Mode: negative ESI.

{"Title": "F1", "PrecMz": 225.0605, "data": {"124.6672": 21,"141.0340": 24,"179.0541": [100, "C6H11O6- (loss of CH2O2)"],"181.2543": 18,"199.9561": 21}}
Assignment: Ion formula probably C7H13O8-. Estimated probability 0.77. RT = 8.6 min CE 30.

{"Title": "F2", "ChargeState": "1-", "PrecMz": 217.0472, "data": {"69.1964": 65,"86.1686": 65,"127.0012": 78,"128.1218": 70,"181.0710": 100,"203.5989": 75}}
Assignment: Ion formula C6H14ClO6-; adduct and structure open. Another ion of the same compound would help confirm this. Much of the strong signal is not assigned to this ion. RT = 8.5 min CE 30.

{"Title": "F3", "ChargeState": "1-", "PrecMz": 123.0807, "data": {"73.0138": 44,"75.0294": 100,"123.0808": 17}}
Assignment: Ion formula probably C8H11O-. A better scan would help confirm this. Much of the strong signal is not assigned to this ion. RT = 8.4 min CE 30.

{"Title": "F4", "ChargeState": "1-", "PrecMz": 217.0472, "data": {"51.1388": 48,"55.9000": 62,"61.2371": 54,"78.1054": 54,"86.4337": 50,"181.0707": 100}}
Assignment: Ion formula C6H14ClO6-; adduct and structure open. Another ion of the same compound would help confirm this. Much of the strong signal is not assigned to this ion. RT = 8.7 min CE 30.

{"Title": "F5", "PrecMz": 133.0126, "data": {"51.8442": 54,"55.6610": 58,"71.0122": [93, "C3H3O2- (loss of CH2O3)"],"88.8014": 52,"115.0020": [100, "C4H3O4- (loss of H2O)"]}}
Assignment: Ion formula C4H5O5-; adduct and structure open. Estimated probability 0.92. The spectrum may be mixed. RT = 8.5 min CE 30.

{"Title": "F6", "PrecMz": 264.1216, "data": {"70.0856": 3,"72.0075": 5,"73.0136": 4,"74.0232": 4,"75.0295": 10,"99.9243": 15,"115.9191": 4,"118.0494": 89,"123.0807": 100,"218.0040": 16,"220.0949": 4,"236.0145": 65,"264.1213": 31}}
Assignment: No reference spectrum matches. Formula: undetermined. Fragments with one fitting formula: 118.0494 C4H8NO3-, 72.0075 C2H2NO2-. RT = 8.4 min CE 30.

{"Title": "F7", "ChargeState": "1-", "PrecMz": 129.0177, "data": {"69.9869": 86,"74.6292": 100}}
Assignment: Ion formula probably C5H5O4-. A better scan would help confirm this. Much of the strong signal is not assigned to this ion. RT = 8.5 min CE 30.

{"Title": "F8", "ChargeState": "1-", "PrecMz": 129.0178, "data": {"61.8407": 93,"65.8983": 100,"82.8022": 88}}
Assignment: Ion formula probably C5H5O4-. A better scan would help confirm this. Much of the strong signal is not assigned to this ion. RT = 8.6 min CE 30.

{"Title": "F9", "PrecMz": 148.0600, "data": {"59.9221": 21,"98.0233": [37, "C4H4NO2- (loss of CH6O2)"],"118.0496": [100, "C4H8NO3- (loss of CH2O)"],"148.0603": [25, "precursor"]}}
Assignment: C5H10NO4-; most likely C5H11NO4 as [M-H]-. No structure assigned. Estimated probability 0.84. RT = 8.7 min CE 30.

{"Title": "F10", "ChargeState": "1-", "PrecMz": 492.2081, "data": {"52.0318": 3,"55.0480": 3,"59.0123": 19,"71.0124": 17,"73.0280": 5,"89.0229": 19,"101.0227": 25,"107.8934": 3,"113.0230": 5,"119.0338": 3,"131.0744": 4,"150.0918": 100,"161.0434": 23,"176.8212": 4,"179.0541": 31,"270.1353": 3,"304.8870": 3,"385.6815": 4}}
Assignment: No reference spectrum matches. Formula: undetermined. Fragments with one fitting formula: 89.0229 C3H5O3-, 71.0124 C3H3O2-, 59.0123 C2H3O2-. Possible markers: 89.0229 (lactate). RT = 8.7 min CE 30.

{"Title": "F11", "ChargeState": "1-", "PrecMz": 533.1343, "data": {"64.0657": 6,"85.0280": [28, "C4H5O2-"],"129.0179": [24, "C5H5O4-"],"147.0285": [100, "C5H7O5-"],"191.0186": [62, "C6H7O7-"],"191.0547": [98, "C7H11O6-"],"304.2248": 9,"335.8964": 7}}
Assignment: C18H29O18-; most likely C18H30O18 as [M-H]-. No structure assigned. A better scan would help confirm this. Estimated probability 0.80. RT = 8.6 min CE 30.

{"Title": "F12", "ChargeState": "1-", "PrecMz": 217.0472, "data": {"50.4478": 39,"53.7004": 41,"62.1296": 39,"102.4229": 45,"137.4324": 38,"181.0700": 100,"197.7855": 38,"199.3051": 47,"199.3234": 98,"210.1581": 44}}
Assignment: Ion formula probably C6H14ClO6-. Much of the strong signal is not assigned to this ion. RT = 8.4 min CE 30.

{"Title": "F13", "PrecMz": 269.1530, "data": {"59.0122": 4,"71.0122": 3,"73.0138": 7,"75.0296": 11,"89.0231": 3,"101.0227": 3,"123.0807": [100, "C8H11O- (loss of C10H10O)"],"269.1527": [21, "precursor"]}}
Assignment: Ion formula probably C18H21O2-. Estimated probability 0.68. RT = 8.4 min CE 30.

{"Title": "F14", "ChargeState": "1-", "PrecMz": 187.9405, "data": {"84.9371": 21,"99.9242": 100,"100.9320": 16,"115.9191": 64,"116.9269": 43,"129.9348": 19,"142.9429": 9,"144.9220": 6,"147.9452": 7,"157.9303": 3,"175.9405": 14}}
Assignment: Reads as inorganic or metal-containing ion. Estimated probability 0.80. RT = 8.4 min CE 30.

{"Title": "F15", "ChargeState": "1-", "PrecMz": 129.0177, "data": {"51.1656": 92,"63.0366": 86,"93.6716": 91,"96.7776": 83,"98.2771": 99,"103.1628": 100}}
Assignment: Ion formula probably C5H5O4-. A better scan would help confirm this. Much of the strong signal is not assigned to this ion. RT = 8.5 min CE 30.

{"Title": "F16", "ChargeState": "1-", "PrecMz": 353.0866, "data": {"111.0072": [45, "C5H3O3-"],"135.0439": 2,"173.0082": [4, "C6H5O6- (loss of C10H12O3)"],"173.0442": [5, "C7H9O5- (loss of C9H8O4)"],"179.0337": [7, "C9H7O4- (loss of C7H10O5)"],"191.0548": [100, "C7H11O6- (loss of C9H6O3)"]}}
Assignment: Tentatively Chlorogenic Acid, O=C(C=Cc1ccc(O)c(O)c1)OC1CC(O)(C(=O)O)CC(O)C1O (C16H18O9, [M-H]-). Estimated probability 0.51. RT = 8.7 min CE 30.
Structure candidates for C16H18O9 [M-H]-, most likely first: Chlorogenic Acid, O=C(C=Cc1ccc(O)c(O)c1)OC1CC(O)(C(=O)O)CC(O)C1O (0.51); 1-Caffeoylquinic acid, O=C(C=Cc1ccc(O)c(O)c1)OC1(C(=O)O)CC(O)C(O)C(O)C1 (0.05); Cryptochlorogenic acid, O=C(C=Cc1ccc(O)c(O)c1)OC1C(O)CC(O)(C(=O)O)CC1O (0.05); something else (0.39)

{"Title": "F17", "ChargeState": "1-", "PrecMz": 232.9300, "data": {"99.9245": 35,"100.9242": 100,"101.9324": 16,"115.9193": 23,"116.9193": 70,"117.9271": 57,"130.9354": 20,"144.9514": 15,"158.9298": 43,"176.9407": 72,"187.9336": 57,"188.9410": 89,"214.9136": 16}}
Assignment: Reads as inorganic or metal-containing ion. Estimated probability 0.80. RT = 8.5 min CE 30.

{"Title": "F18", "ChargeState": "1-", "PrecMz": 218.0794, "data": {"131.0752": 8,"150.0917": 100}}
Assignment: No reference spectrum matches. Formula candidates: C12H12NO3-, score 0.80. The first would be C12H13NO3 as [M-H]-. RT = 8.7 min CE 30.

{"Title": "F19", "PrecMz": 133.0126, "data": {"71.0121": [77, "C3H3O2- (loss of CH2O3)"],"77.2556": 19,"111.6514": 23,"115.0021": [100, "C4H3O4- (loss of H2O)"]}}
Assignment: Ion formula C4H5O5-; adduct and structure open. Estimated probability 0.92. The spectrum may be mixed. RT = 8.5 min CE 30.

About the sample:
Source: Homo sapiens
Mass spectrometer: Thermo Q Exactive Plus Orbitrap
Run details: time: time point 6; method: HILIC, negative mode; material: jejunum lumen supernatant; factor: Time point 6
Dataset: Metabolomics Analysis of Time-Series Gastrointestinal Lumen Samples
